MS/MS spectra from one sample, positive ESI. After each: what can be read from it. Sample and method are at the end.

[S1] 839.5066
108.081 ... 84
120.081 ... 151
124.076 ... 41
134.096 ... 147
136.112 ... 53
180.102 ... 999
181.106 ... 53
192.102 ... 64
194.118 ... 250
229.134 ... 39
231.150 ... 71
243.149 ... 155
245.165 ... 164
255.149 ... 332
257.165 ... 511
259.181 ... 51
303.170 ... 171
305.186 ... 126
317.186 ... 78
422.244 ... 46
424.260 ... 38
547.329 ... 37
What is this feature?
By mass alone: 136.112 C9H14N+, 134.096 C9H12N+, 120.081 C8H10N+, 108.081 C7H10N+. tR 4.9 min.

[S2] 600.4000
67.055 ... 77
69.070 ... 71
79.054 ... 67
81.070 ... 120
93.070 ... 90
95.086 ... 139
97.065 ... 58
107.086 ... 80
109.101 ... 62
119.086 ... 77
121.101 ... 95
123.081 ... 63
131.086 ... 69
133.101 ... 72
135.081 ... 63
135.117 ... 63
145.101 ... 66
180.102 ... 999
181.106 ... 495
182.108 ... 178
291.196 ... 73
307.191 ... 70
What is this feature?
By mass alone: 145.101 C11H13+, 135.117 C10H15+, 131.086 C10H11+, 119.086 C9H11+, 109.101 C8H13+, 107.086 C8H11+, 95.086 C7H11+, 93.070 C7H9+, 81.070 C6H9+, 79.054 C6H7+, 69.070 C5H9+, 67.055 C5H7+. tR 4.6 min.

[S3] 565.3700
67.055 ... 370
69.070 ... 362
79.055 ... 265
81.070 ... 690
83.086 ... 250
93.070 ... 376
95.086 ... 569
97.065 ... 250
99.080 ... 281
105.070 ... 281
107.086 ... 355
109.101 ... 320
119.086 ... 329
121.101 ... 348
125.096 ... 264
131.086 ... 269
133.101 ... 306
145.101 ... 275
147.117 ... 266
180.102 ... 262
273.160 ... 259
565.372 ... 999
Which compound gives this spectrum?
By mass alone: 147.117 C11H15+, 145.101 C11H13+, 131.086 C10H11+, 119.086 C9H11+, 109.101 C8H13+, 107.086 C8H11+, 105.070 C8H9+, 95.086 C7H11+, 93.070 C7H9+, 83.086 C6H11+, 81.070 C6H9+, 79.055 C6H7+, 69.070 C5H9+, 67.055 C5H7+. Formula candidates: C27H53N2O10+ (100% of fragment height). tR 4.9 min.

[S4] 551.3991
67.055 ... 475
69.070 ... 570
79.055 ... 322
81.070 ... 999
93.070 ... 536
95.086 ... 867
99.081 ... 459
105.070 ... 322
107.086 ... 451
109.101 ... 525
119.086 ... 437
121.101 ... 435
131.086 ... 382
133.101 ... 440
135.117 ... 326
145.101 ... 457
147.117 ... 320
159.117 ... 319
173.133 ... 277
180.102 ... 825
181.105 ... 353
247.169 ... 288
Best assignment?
By mass alone: 173.133 C13H17+, 159.117 C12H15+, 147.117 C11H15+, 145.101 C11H13+, 135.117 C10H15+, 131.086 C10H11+, 119.086 C9H11+, 109.101 C8H13+, 107.086 C8H11+, 105.070 C8H9+, 95.086 C7H11+, 93.070 C7H9+, 81.070 C6H9+, 79.055 C6H7+, 69.070 C5H9+, 67.055 C5H7+. tR 4.4 min.

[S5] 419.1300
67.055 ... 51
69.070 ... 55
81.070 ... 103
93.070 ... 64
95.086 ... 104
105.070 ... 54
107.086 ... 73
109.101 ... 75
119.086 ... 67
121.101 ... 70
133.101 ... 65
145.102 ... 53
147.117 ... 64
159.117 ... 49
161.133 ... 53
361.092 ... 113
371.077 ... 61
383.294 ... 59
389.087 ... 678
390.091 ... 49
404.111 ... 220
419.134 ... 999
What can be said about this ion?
By mass alone: 161.133 C12H17+, 159.117 C12H15+, 147.117 C11H15+, 145.102 C11H13+, 119.086 C9H11+, 109.101 C8H13+, 107.086 C8H11+, 105.070 C8H9+, 95.086 C7H11+, 93.070 C7H9+, 81.070 C6H9+, 69.070 C5H9+, 67.055 C5H7+. Formula candidates: C19H24NaO9+ (92% of fragment height). tR 4.6 min.

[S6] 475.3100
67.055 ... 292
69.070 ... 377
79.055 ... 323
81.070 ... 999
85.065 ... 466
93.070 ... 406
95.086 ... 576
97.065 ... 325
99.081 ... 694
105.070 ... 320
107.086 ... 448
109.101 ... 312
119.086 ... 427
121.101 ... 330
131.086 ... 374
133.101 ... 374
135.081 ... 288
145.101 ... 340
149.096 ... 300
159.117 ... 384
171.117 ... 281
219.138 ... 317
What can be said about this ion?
By mass alone: 171.117 C13H15+, 159.117 C12H15+, 145.101 C11H13+, 131.086 C10H11+, 119.086 C9H11+, 109.101 C8H13+, 107.086 C8H11+, 105.070 C8H9+, 95.086 C7H11+, 93.070 C7H9+, 81.070 C6H9+, 79.055 C6H7+, 69.070 C5H9+, 67.055 C5H7+. Formula candidates: C25H47O6S+ (100% of fragment height). tR 4.0 min.

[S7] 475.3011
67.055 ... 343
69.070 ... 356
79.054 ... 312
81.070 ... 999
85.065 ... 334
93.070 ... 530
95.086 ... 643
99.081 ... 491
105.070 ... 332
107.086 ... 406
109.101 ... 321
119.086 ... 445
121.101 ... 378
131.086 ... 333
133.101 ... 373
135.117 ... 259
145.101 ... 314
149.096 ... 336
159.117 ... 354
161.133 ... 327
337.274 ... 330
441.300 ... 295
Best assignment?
By mass alone: 161.133 C12H17+, 159.117 C12H15+, 145.101 C11H13+, 135.117 C10H15+, 131.086 C10H11+, 119.086 C9H11+, 109.101 C8H13+, 107.086 C8H11+, 105.070 C8H9+, 95.086 C7H11+, 93.070 C7H9+, 81.070 C6H9+, 79.054 C6H7+, 69.070 C5H9+, 67.055 C5H7+. Formula candidates: C23H43N2O8+ (100% of fragment height). tR 5.0 min.

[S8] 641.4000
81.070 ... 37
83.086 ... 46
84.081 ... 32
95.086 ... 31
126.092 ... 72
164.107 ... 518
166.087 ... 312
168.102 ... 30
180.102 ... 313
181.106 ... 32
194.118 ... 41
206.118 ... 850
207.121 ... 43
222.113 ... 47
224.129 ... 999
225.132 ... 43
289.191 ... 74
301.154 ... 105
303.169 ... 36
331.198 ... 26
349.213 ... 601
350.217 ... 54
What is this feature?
Formula candidates: C33H57N2O10+ (97% of fragment height). tR 4.1 min.

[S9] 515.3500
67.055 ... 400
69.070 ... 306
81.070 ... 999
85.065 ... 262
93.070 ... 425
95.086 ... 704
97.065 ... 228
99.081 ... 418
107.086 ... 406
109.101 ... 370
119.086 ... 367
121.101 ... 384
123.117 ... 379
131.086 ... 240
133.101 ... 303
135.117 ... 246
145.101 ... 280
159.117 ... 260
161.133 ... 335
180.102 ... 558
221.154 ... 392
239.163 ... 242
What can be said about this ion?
By mass alone: 161.133 C12H17+, 159.117 C12H15+, 145.101 C11H13+, 135.117 C10H15+, 131.086 C10H11+, 123.117 C9H15+, 119.086 C9H11+, 109.101 C8H13+, 107.086 C8H11+, 95.086 C7H11+, 93.070 C7H9+, 81.070 C6H9+, 69.070 C5H9+, 67.055 C5H7+. Formula candidates: C27H51N2O5S+ (100% of fragment height). tR 4.5 min.

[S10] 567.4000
67.055 ... 186 (C5H7+)
69.070 ... 160 (C5H9+)
81.070 ... 378 (C6H9+)
83.086 ... 132 (C6H11+)
85.065 ... 176 (C5H9O+)
93.070 ... 161 (C7H9+)
95.086 ... 342 (C7H11+)
99.081 ... 223 (C6H11O+)
107.086 ... 149 (C8H11+)
109.101 ... 193 (C8H13+)
119.086 ... 137 (C9H11+)
121.101 ... 169
125.096 ... 116 (C8H13O+)
131.086 ... 128 (C10H11+)
133.101 ... 148
136.112 ... 290 (C9H14N+)
145.101 ... 152 (C11H13+)
147.117 ... 115 (C11H15+)
159.117 ... 119 (C12H15+)
180.102 ... 999 (C10H14NO2+)
181.105 ... 149
275.175 ... 135 (C16H23N2O2+)
Best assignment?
Best ion formula, uncertain: C31H55N2O7+. Estimated probability 0.53. tR 4.2 min.
Ranked candidates for C31H51NO7 [M+NH4]+: C=CC=CC(C)C(OC(N)=O)C(C)C(O)C(C)CC(C)=CC(C)C(O)C(C)C=CC(O)CC1CCCC(=O)O1 0.11; CCC(O)C(C)C1OC1CC(C)C=CC=C(C)C1CC=CC(OC(C)=O)C(C)(O)CCC(O)CC(=O)N1CC 0.03; other 0.86

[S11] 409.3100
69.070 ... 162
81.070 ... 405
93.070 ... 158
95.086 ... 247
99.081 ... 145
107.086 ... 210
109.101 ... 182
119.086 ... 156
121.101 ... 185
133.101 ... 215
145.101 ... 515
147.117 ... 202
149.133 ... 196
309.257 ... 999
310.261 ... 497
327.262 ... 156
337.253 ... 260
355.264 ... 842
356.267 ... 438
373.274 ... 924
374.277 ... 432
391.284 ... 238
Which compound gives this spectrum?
By mass alone: 149.133 C11H17+, 147.117 C11H15+, 145.101 C11H13+, 119.086 C9H11+, 109.101 C8H13+, 107.086 C8H11+, 95.086 C7H11+, 93.070 C7H9+, 81.070 C6H9+, 69.070 C5H9+. tR 4.8 min.

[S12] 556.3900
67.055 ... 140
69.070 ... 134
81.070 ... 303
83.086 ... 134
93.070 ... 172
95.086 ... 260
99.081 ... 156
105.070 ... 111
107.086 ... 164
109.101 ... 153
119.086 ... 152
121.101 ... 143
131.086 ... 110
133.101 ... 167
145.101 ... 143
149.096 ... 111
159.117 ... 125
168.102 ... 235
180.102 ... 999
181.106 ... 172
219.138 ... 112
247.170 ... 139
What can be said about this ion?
By mass alone: 159.117 C12H15+, 145.101 C11H13+, 131.086 C10H11+, 119.086 C9H11+, 109.101 C8H13+, 107.086 C8H11+, 105.070 C8H9+, 95.086 C7H11+, 93.070 C7H9+, 83.086 C6H11+, 81.070 C6H9+, 69.070 C5H9+, 67.055 C5H7+. tR 4.4 min.

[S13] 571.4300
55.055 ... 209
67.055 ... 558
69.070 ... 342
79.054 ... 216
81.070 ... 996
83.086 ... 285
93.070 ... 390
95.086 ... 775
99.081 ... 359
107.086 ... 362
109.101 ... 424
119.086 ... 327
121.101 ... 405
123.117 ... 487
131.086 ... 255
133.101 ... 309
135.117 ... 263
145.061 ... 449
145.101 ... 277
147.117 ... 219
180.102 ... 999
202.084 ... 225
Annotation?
By mass alone: 147.117 C11H15+, 145.101 C11H13+, 145.061 C5H9N2O3+, 135.117 C10H15+, 131.086 C10H11+, 123.117 C9H15+, 119.086 C9H11+, 109.101 C8H13+, 107.086 C8H11+, 95.086 C7H11+, 93.070 C7H9+, 83.086 C6H11+, 81.070 C6H9+, 79.054 C6H7+, 69.070 C5H9+, 67.055 C5H7+, 55.055 C4H7+. Formula candidates: C31H59N2O7+ (100% of fragment height). tR 4.8 min.

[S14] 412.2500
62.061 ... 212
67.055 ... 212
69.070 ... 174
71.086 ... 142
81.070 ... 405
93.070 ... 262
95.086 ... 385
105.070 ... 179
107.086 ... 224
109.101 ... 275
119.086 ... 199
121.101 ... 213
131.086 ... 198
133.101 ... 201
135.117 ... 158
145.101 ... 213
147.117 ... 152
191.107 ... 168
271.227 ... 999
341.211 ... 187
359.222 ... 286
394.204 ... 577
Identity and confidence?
By mass alone: 147.117 C11H15+, 145.101 C11H13+, 135.117 C10H15+, 131.086 C10H11+, 119.086 C9H11+, 109.101 C8H13+, 107.086 C8H11+, 105.070 C8H9+, 95.086 C7H11+, 93.070 C7H9+, 81.070 C6H9+, 71.086 C5H11+, 69.070 C5H9+, 67.055 C5H7+, 62.061 C2H8NO+. tR 4.6 min.

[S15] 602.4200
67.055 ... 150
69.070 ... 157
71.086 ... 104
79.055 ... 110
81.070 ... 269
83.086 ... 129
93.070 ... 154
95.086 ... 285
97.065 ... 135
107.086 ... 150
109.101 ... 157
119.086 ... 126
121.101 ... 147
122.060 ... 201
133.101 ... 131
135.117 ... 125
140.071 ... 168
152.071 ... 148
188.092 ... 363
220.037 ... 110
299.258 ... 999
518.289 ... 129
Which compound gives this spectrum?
By mass alone: 135.117 C10H15+, 119.086 C9H11+, 109.101 C8H13+, 107.086 C8H11+, 95.086 C7H11+, 93.070 C7H9+, 83.086 C6H11+, 81.070 C6H9+, 79.055 C6H7+, 71.086 C5H11+, 69.070 C5H9+, 67.055 C5H7+. Formula candidates: C39H56NO4+ (92% of fragment height). tR 4.9 min.

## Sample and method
MS platform: Q Exactive
Method: C18 positive ESI, Q Exactive
Run type: blank
Project: Amerindians UrbanizationGradient
